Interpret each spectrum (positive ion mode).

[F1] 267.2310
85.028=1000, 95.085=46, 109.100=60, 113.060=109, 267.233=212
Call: C17H31O2+; most likely C17H30O2 as [M+H]+. No structure assigned. (p = 0.84). Elutes at 4.4 min.
Peaks: 85.028 = C4H5O2+ (loss of C13H26) | 95.085 = C7H11+ (loss of C10H20O2) | 109.100 = C8H13+ (loss of C9H18O2) | 113.060 = C6H9O2+ (loss of C11H22) | 267.233 = C17H31O2+ precursor
Chance of each structure for C17H30O2 [M+H]+: CCCCCCCCCCCC1CC(=O)C=C(C)O1 (in silico): 16% | not listed: 84%

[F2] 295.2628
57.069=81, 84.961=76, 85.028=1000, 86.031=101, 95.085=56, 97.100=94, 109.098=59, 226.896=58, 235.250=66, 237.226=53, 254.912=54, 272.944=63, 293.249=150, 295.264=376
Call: Best ion formula, uncertain: C19H35O2+. (p = 0.84). Elutes at 4.4 min.
Peaks: 57.069 = C4H9+ | 85.028 = C4H5O2+ | 95.085 = C7H11+ | 97.100 = C7H13+ (loss of C12H22O2) | 295.264 = C19H35O2+ precursor

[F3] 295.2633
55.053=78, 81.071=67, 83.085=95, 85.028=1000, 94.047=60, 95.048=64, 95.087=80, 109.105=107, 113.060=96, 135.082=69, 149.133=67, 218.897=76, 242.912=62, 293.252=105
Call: Best ion formula, uncertain: C19H35O2+. (p = 0.60). Elutes at 4.5 min.
Peaks: 55.053 = C4H7+ | 81.071 = C6H9+ | 83.085 = C6H11+ | 85.028 = C4H5O2+ | 95.048 = C6H7O+ | 113.060 = C6H9O2+ (loss of C13H26) | 149.133 = C11H17+ (loss of C8H18O2)
Chance of each structure for C19H34O2 [M+H]+: 6-methyl-2-tridecyl-2,3-dihydropyran-4-one, CCCCCCCCCCCCCC1CC(=O)C=C(C)O1: 9% | butan-2-yl (2E,4E)-3,7,11-trimethyldodeca-2,4-dienoate, CCC(C)OC(=O)C=C(C)C=CCC(C)CCCC(C)C: 4% | not listed: 87%

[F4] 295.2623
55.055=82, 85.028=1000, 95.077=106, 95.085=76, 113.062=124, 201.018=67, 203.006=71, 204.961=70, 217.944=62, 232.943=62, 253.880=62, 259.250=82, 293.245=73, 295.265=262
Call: C19H35O2+; most likely C19H34O2 as [M+H]+. No structure assigned. (p = 0.70). Elutes at 4.5 min.
Peaks: 55.055 = C4H7+ | 85.028 = C4H5O2+ | 95.085 = C7H11+ | 295.265 = C19H35O2+ precursor

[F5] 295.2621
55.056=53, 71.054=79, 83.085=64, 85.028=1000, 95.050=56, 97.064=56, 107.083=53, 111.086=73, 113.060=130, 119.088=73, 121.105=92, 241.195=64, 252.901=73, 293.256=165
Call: Best ion formula, uncertain: C19H35O2+. (p = 0.84). Elutes at 4.5 min.
Peaks: 83.085 = C6H11+ | 85.028 = C4H5O2+ | 95.050 = C6H7O+ | 113.060 = C6H9O2+ (loss of C13H26)
Chance of each structure for C19H34O2 [M+H]+: 6-methyl-2-tridecyl-2,3-dihydropyran-4-one, CCCCCCCCCCCCCC1CC(=O)C=C(C)O1: 15% | 14-methoxy-6,10,14-trimethylpentadeca-5,7-dien-4-one, CCCC(=O)C=C(C)C=CCC(C)CCCC(C)(C)OC: 6% | Sterculic acid, CCCCCCCCC1=C(CCCCCCCC(=O)O)C1: 6% | not listed: 73%

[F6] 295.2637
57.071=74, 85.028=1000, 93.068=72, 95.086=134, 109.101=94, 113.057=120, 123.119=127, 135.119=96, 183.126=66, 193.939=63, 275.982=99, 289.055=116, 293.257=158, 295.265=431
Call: Composition C19H35O2+; not identified further. A better scan would help confirm this. (p = 0.95). Elutes at 4.5 min.
Peaks: 85.028 = C4H5O2+ | 95.086 = C7H11+ | 109.101 = C8H13+ (loss of C11H22O2) | 295.265 = C19H35O2+ precursor

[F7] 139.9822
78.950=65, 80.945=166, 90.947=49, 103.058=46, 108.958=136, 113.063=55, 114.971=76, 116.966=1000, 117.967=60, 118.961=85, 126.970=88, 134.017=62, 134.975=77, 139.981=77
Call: Likely inorganic or metal-containing ion. (p = 0.65). Elutes at 4.5 min.

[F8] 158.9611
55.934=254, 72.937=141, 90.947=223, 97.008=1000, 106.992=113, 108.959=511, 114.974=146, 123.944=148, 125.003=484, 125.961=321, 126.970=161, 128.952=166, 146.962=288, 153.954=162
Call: Likely inorganic or metal-containing ion. (p = 0.80). Elutes at 4.5 min.

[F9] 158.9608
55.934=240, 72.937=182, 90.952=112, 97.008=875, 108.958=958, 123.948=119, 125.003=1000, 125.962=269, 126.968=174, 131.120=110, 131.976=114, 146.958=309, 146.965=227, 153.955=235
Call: Likely inorganic or metal-containing ion. (p = 0.80). Elutes at 4.5 min.

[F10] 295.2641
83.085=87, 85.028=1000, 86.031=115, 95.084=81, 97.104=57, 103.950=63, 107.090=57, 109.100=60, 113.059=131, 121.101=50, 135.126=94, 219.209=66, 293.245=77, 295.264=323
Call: Composition C19H35O2+; not identified further. A better scan would help confirm this. (p = 0.95). Elutes at 4.6 min.
Peaks: 83.085 = C6H11+ | 85.028 = C4H5O2+ | 113.059 = C6H9O2+ (loss of C13H26) | 121.101 = C9H13+ (loss of C10H22O2) | 219.209 = C16H27+ (loss of C3H8O2) | 295.264 = C19H35O2+ precursor

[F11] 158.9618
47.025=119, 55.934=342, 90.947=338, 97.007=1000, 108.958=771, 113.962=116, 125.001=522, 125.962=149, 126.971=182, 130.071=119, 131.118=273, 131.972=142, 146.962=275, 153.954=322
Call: Likely inorganic or metal-containing ion. (p = 0.80). Elutes at 4.6 min.

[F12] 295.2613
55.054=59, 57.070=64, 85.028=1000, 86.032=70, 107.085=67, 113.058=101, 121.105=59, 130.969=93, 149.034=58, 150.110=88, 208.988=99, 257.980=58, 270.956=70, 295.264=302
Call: Composition C19H35O2+; not identified further. A better scan would help confirm this. (p = 0.95). Elutes at 4.6 min.
Peaks: 55.054 = C4H7+ | 57.070 = C4H9+ | 85.028 = C4H5O2+ | 107.085 = C8H11+ (loss of C11H24O2) | 295.264 = C19H35O2+ precursor

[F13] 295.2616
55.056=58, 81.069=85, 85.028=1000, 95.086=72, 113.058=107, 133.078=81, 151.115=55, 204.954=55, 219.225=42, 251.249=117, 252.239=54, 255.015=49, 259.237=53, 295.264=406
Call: Composition C19H35O2+; not identified further. A better scan would help confirm this. (p = 0.95). Elutes at 4.6 min.
Peaks: 81.069 = C6H9+ | 85.028 = C4H5O2+ | 95.086 = C7H11+ | 295.264 = C19H35O2+ precursor

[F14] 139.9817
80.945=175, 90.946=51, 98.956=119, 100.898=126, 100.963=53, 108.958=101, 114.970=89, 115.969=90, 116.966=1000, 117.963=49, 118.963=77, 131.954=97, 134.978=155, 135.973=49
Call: Likely inorganic or metal-containing ion. (p = 0.65). Elutes at 4.6 min.

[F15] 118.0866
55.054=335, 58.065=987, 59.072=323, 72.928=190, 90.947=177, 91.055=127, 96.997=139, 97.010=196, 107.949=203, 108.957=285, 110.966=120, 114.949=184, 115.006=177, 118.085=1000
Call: By mass alone: 58.065 C3H8N+, 55.054 C4H7+. No confident formula. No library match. Elutes at 4.6 min.

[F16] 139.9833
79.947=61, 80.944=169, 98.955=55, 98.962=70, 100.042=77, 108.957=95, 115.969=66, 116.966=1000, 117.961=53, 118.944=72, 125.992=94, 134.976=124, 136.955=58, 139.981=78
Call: Likely inorganic or metal-containing ion. (p = 0.65). Elutes at 4.6 min.

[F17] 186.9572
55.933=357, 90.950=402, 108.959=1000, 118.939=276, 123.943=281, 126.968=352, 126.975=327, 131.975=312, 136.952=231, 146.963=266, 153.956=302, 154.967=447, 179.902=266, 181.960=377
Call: Likely inorganic or metal-containing ion. (p = 0.65). Elutes at 4.6 min.

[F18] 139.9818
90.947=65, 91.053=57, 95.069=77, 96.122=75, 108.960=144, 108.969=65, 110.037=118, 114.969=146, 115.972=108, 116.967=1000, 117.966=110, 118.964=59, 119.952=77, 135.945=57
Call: Likely inorganic or metal-containing ion. (p = 0.65). Elutes at 4.6 min.

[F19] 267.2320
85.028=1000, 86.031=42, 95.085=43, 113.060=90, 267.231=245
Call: C17H31O2+; most likely C17H30O2 as [M+H]+. No structure assigned. (p = 0.84). Elutes at 4.6 min.
Peaks: 85.028 = C4H5O2+ (loss of C13H26) | 95.085 = C7H11+ (loss of C10H20O2) | 113.060 = C6H9O2+ (loss of C11H22) | 267.231 = C17H31O2+ precursor
Chance of each structure for C17H30O2 [M+H]+: CCCCCCCCCCCC1CC(=O)C=C(C)O1 (in silico): 16% | not listed: 84%

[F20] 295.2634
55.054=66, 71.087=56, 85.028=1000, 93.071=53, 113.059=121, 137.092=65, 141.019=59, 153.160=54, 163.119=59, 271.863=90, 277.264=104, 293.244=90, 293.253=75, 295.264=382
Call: Best ion formula, uncertain: C19H35O2+. (p = 0.60). Elutes at 4.7 min.
Peaks: 55.054 = C4H7+ | 85.028 = C4H5O2+ | 113.059 = C6H9O2+ (loss of C13H26) | 295.264 = C19H35O2+ precursor

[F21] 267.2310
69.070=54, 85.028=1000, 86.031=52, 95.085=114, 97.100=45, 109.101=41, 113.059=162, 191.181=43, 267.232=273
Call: C17H31O2+; most likely C17H30O2 as [M+H]+. No structure assigned. (p = 0.84). Elutes at 4.7 min.
Peaks: 69.070 = C5H9+ (loss of C12H22O2) | 85.028 = C4H5O2+ (loss of C13H26) | 95.085 = C7H11+ (loss of C10H20O2) | 97.100 = C7H13+ (loss of C10H18O2) | 109.101 = C8H13+ (loss of C9H18O2) | 113.059 = C6H9O2+ (loss of C11H22) | 267.232 = C17H31O2+ precursor
Chance of each structure for C17H30O2 [M+H]+: CCCCCCCCCCCC1CC(=O)C=C(C)O1 (in silico): 16% | not listed: 84%

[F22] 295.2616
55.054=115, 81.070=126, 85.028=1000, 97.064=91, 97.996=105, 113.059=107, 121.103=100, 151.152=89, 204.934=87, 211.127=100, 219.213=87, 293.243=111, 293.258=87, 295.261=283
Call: Composition C19H35O2+; not identified further. A better scan would help confirm this. (p = 0.93). Elutes at 4.7 min.
Peaks: 55.054 = C4H7+ | 81.070 = C6H9+ | 85.028 = C4H5O2+ | 97.064 = C6H9O+ (loss of C13H26O) | 113.059 = C6H9O2+ (loss of C13H26)

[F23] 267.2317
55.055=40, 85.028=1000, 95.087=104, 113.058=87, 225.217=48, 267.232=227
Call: C17H31O2+; most likely C17H30O2 as [M+H]+. No structure assigned. A better scan would help confirm this. (p = 0.73). Elutes at 4.7 min.
Peaks: 55.055 = C4H7+ | 85.028 = C4H5O2+ (loss of C13H26) | 267.232 = C17H31O2+ precursor
Chance of each structure for C17H30O2 [M+H]+: Hydroprene, CCOC(=O)C=C(C)C=CCC(C)CCCC(C)C: 44% | not listed: 56%

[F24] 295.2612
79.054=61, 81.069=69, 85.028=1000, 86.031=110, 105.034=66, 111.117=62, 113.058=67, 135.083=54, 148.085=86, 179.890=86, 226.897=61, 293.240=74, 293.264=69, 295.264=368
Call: Best ion formula, uncertain: C19H35O2+. A better scan would help confirm this. (p = 0.79). Elutes at 4.7 min.
Peaks: 79.054 = C6H7+ | 85.028 = C4H5O2+ | 111.117 = C8H15+ (loss of C11H20O2) | 295.264 = C19H35O2+ precursor

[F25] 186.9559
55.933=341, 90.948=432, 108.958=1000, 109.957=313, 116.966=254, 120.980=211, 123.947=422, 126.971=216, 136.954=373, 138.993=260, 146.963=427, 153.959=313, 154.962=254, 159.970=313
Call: Likely inorganic or metal-containing ion. (p = 0.80). Elutes at 4.7 min.

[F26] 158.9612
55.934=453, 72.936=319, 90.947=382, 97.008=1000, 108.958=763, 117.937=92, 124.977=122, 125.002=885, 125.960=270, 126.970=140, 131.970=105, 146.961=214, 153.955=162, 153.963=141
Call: Likely inorganic or metal-containing ion. (p = 0.80). Elutes at 4.7 min.

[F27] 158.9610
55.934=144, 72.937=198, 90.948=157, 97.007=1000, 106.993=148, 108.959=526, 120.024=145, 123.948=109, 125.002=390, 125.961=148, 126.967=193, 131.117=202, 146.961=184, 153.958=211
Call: Likely inorganic or metal-containing ion. (p = 0.80). Elutes at 4.7 min.

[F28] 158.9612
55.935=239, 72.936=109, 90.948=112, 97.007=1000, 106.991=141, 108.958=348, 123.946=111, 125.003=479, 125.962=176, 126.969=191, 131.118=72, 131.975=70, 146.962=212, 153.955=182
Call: Likely inorganic or metal-containing ion. (p = 0.80). Elutes at 4.8 min.

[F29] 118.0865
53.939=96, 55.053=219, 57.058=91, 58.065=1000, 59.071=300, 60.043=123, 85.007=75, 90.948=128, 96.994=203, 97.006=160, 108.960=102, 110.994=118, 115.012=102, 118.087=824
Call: Composition C5H12NO2+; not identified further. Elutes at 4.8 min.

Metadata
Species: Dictyotales
MS platform: UHPLC-ESI-MS qTof
Preparation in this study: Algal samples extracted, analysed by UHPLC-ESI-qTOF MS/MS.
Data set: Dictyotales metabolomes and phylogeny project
